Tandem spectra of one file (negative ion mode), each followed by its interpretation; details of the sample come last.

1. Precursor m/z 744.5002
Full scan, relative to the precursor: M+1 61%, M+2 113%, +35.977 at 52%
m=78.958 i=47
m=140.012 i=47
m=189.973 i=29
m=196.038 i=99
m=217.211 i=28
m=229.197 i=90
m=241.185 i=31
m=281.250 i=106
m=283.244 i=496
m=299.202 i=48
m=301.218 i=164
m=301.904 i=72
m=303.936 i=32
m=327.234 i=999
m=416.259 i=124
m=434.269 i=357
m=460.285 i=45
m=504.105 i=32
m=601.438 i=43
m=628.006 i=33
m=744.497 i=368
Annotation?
A weak lead: PE O-38:8, C43H72NO7P, [M-H]-. Eluted at 8.9 min. Energy setting: 25.

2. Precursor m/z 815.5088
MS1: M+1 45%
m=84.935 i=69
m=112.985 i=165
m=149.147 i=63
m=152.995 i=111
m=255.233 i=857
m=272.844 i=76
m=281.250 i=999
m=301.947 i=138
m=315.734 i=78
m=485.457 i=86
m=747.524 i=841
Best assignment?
Ion formula probably C41H77NaO12P-. Eluted at 8.9 min. Energy setting: 25.

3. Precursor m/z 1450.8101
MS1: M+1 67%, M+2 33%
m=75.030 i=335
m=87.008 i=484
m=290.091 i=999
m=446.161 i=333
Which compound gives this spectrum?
Ion formula probably C68H121N3NaO28-. Another ion of the same compound would help confirm this. Eluted at 8.9 min. Energy setting: 25.

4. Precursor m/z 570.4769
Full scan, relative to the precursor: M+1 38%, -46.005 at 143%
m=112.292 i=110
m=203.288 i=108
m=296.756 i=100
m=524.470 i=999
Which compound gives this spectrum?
Mass differences fit CH2O2 to 524.470. Ion formula probably C33H64NO6-. Another ion of the same compound would help confirm this. Eluted at 8.9 min. Energy setting: 25.

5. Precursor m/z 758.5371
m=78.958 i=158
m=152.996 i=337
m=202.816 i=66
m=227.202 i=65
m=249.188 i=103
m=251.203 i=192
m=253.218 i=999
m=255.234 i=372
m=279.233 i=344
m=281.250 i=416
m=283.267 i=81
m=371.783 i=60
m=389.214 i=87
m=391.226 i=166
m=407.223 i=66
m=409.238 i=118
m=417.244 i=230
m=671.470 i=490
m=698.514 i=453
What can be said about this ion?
Mass differences fit C2H4O2 to 698.514. Formula candidates: C41H77NO9P- 0.95. If right, neutral C41H78NO9P, [M-H]-. Assuming C41H77NO9P-: fragments: 698.514 C39H73NO7P-, 253.218 C16H29O2-. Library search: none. The spectrum may be mixed. Eluted at 8.9 min. Energy setting: 25.

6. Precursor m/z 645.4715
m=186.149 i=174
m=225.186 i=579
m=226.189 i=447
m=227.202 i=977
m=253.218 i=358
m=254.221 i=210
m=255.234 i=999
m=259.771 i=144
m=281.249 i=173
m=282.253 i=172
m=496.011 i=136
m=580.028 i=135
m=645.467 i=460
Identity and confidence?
Probably PE O-30:2, C35H68NO7P, as [M-H]-. What was isolated is the M+1 isotope of that ion. Eluted at 9.2 min. Energy setting: 25.

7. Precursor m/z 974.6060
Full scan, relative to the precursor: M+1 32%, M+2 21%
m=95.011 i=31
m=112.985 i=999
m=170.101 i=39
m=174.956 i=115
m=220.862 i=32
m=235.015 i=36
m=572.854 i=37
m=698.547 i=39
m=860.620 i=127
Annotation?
Ion formula probably C48H89NNaO17-. Another ion of the same compound would help confirm this. Eluted at 9.3 min. Energy setting: 25.

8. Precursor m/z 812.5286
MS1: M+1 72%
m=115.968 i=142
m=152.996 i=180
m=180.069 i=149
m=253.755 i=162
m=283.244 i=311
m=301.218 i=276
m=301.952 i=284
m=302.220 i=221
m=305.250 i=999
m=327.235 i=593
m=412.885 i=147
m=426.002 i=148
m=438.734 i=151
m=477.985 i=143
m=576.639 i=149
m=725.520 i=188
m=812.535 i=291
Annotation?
C47H75NO8P-; most likely C47H76NO8P as [M-H]-. No structure assigned. Class: Glycerophospholipids. A better scan would help confirm this. Eluted at 9.3 min. Energy setting: 25.

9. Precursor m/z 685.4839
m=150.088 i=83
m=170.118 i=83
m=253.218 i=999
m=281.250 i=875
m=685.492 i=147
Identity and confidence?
Tentatively CCCCC=CCCCCCCCCCC(=O)OC(COC(=O)CCCCCCCCCC=CCCCCCC)COP(=O)(O)OC or a related isomer (C38H71O8P, [M-H]-). Class: Glycerophospholipids. Eluted at 9.3 min. Energy setting: 25.
Candidates for C38H71O8P [M-H]-, with the chance of each: CCCCC=CCCCCCCCCCC(=O)OC(COC(=O)CCCCCCCCCC=CCCCCCC)COP(=O)(O)OC, p=37%; CCCCCCC=CCCCCCCCC(=O)OCC(COP(=O)(O)OC)OC(=O)CCCCCCCC=CCCCCCCCC, p=17%; CCCCCC=CCCCCCCCC(=O)OCC(COP(=O)(O)OCC)OC(=O)CCCCCCCC=CCCCCCCCC, p=4%; something else, p=42%

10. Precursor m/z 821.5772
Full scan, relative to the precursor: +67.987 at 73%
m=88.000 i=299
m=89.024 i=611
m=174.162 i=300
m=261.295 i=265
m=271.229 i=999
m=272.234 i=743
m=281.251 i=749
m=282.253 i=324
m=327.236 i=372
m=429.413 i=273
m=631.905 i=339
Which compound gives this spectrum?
Ion formula probably C43H83NO11P-. What was isolated is the M+1 isotope of that ion. Eluted at 9.4 min. Energy setting: 25.

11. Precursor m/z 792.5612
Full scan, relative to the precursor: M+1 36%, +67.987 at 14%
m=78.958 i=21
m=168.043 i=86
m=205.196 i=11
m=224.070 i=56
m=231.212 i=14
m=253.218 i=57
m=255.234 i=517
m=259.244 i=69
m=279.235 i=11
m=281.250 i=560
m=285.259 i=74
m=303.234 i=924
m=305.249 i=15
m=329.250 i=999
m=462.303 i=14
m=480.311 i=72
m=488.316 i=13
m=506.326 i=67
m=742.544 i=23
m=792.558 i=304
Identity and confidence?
Tentatively PE-NMe2(20:4(8Z,11Z,14Z,17Z)/18:1(11Z)), CCC=CCC=CCC=CCC=CCCCCCCC(=O)OCC(COP(=O)(O)OCCN(C)C)OC(=O)CCCCCCCCCC=CCCCCCC or a related isomer (C45H80NO8P, [M-H]-). Class: Glycerophospholipids. Eluted at 9.5 min. Energy setting: 25.

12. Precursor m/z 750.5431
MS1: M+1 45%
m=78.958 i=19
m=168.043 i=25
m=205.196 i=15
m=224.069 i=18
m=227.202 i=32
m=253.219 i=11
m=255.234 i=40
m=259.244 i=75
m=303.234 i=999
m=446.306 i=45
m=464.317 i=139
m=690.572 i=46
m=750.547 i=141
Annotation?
No formula scored well. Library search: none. Eluted at 9.9 min. Energy setting: 25.

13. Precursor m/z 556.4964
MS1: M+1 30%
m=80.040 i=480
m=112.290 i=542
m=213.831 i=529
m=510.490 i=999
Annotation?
Mass differences fit CH2O2 to 510.490. The ion is C33H66NO5-. Some main peaks are unassigned, so the spectrum may be mixed. Eluted at 9.9 min. Energy setting: 25.

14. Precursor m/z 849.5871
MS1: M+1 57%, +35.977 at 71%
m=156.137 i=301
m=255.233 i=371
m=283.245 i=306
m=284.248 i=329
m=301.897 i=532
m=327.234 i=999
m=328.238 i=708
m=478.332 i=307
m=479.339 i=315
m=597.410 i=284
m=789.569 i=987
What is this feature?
Ion formula probably C48H83NO9P-. Eluted at 10.1 min. Energy setting: 25.

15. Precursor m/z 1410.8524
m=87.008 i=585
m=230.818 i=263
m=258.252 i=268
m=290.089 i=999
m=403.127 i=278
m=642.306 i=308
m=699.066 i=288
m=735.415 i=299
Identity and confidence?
Ion formula probably C69H124N3O26-. Eluted at 10.1 min. Energy setting: 25.

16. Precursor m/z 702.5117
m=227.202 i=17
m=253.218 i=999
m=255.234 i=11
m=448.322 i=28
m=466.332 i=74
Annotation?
C38H73NO8P-; most likely C38H74NO8P as [M-H]-. No structure assigned. The spectrum may be mixed. Eluted at 10.2 min. Energy setting: 25.

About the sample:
Source: Homo sapiens
MS platform: ABI Sciex 6600 TripleTOF
Strain: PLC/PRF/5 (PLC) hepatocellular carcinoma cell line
Material: Cultured cells
Genotype: circLARP2 knockout
Run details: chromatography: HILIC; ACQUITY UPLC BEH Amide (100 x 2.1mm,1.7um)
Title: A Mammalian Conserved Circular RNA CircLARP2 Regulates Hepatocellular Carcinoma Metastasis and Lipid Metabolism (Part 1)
